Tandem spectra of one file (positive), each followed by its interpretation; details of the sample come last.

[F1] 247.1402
"70.066","17" [C4H8N+]
"84.045","2"
"85.029","7" [C4H5O2+]
"90.055","2"
"96.080","2"
"98.097","11" [C6H12N+]
"100.077","11"
"114.055","19" [C5H8NO2+]
"114.093","10"
"116.070","7" [C5H10NO2+]
"118.087","6" [C5H12NO2+]
"123.055","4" [C6H7N2O+]
"126.020","4"
"130.049","4"
"130.097","32" [C5H12N3O+]
"132.076","5"
"140.071","16" [C7H10NO2+]
"141.100","2"
"142.086","95" [C7H12NO2+]
"143.087","7"
"144.100","3"
"158.083","5"
"174.113","2"
"175.118","9" [C6H15N4O2+ (C3H4O2 lost)]
"186.114","2"
"188.091","5" [C8H14NO4+ (CH5N3 lost)]
"245.149","100"
"247.140","9" [C9H19N4O4+ precursor]
-> Tentative composition C9H19N4O4+. Class: Carboxylic acids and derivatives. RT = 19 s.
Candidates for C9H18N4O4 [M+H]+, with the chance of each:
- Octopine, CC(NC(CCCNC(=N)N)C(=O)O)C(=O)O 0.18
- not listed 0.82

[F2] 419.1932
"98.026","5"
"127.086","10" [C6H11N2O+]
"129.101","17"
"130.062","7"
"132.083","9"
"142.086","33" [C7H12NO2+]
"146.059","21" [C7H6N4+•]
"159.093","32"
"170.060","5" [C11H8NO+]
"171.063","6"
"186.124","19" [C8H16N3O2+]
"187.107","100"
"188.071","80" [C11H10NO2+]
"188.115","9"
"189.075","10"
"205.095","19"
-> Composition C20H27N4O6+; not identified further. Class: Polypeptides. RT = 212 s

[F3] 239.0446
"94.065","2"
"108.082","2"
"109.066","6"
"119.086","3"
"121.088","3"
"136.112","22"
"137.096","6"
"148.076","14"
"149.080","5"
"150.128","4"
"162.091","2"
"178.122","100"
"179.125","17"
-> No formula scored well. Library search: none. RT = 324 s

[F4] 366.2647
"79.054","10" [C6H7+]
"81.072","6"
"84.961","4"
"85.029","98" [C4H5O2+]
"86.032","4"
"93.069","6" [C7H9+]
"95.085","5" [C7H11+]
"103.041","5"
"107.086","8" [C8H11+]
"109.100","5" [C8H13+]
"121.100","14" [C9H13+]
"131.086","6" [C10H11+]
"132.089","5"
"135.079","6"
"135.116","5" [C10H15+]
"144.102","27" [C7H14NO2+]
"145.102","11"
"149.012","4"
"149.096","4" [C10H13O+]
"157.047","4"
"159.119","4"
"161.134","5"
"163.114","7"
"163.147","13" [C12H19+]
"177.164","6" [C13H21+]
"187.151","12"
"205.157","8"
"366.265","100" [C21H36NO4+ precursor]
-> A weak lead: CAR 14:3, C21H35NO4, [M+H]+. RT = 345 s

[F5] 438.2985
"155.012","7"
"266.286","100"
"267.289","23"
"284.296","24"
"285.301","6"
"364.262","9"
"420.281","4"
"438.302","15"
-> Composition C21H45NO6P+; not identified further. This scan alone may not settle the call. RT = 431 s

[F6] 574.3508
"86.097","4"
"104.108","11"
"125.000","5" [C2H6O4P+]
"184.073","100" [C5H15NO4P+]
"185.080","8"
"572.034","4"
"572.332","6"
"572.373","14"
"574.349","6" [C29H53NO8P+ precursor]
-> Tentative composition C29H53NO8P+. RT = 437 s

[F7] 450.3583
"81.071","5" [C6H9+]
"85.029","23" [C4H5O2+]
"95.086","8" [C7H11+]
"107.083","2"
"109.101","8" [C8H13+]
"119.087","3"
"123.116","5" [C9H15+]
"137.134","3"
"144.100","10"
"147.120","3"
"149.098","2"
"280.298","5"
"289.247","2"
"298.306","3"
"391.282","2"
"450.359","100" [C27H48NO4+ precursor]
-> Composition C27H48NO4+; not identified further. This scan alone may not settle the call. RT = 443 s

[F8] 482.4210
"81.072","2"
"85.029","32" [C4H5O2+]
"86.032","4"
"95.085","3" [C7H11+]
"121.099","3"
"144.102","7" [C7H14NO2+]
"269.173","3"
"297.210","3"
"325.243","2"
"339.256","2"
"367.286","2"
"423.343","8"
"424.352","3"
"482.420","100" [C29H56NO4+ precursor]
-> Composition C29H56NO4+; not identified further. Class: Fatty Acyls. This scan alone may not settle the call. RT = 528 s

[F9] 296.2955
"72.045","5" [C3H6NO+]
"95.087","5"
"103.073","4"
"257.244","5"
"278.285","26" [C19H36N+ (H2O lost)]
"279.293","6"
"296.296","100" [C19H38NO+ precursor]
-> Likely formula C19H37NO ([M+H]+, ion C19H38NO+). RT = 535 s

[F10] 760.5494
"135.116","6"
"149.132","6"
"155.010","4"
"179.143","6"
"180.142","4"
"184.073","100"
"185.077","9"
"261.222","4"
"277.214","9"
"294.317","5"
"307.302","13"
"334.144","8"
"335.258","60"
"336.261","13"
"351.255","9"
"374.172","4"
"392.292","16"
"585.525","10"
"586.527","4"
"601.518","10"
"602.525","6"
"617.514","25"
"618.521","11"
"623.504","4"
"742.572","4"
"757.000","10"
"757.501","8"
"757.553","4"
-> Low-mass fragments fit 149.132 C11H17+, 135.116 C10H15+. No formula scored well. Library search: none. RT = 619 s

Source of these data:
Source given for the study: food metagenome
Instrument: maXis
Extract: ethanol-water
Material: food
Method: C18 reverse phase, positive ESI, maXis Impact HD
Study: GFOP - Food - Plate1-26;28
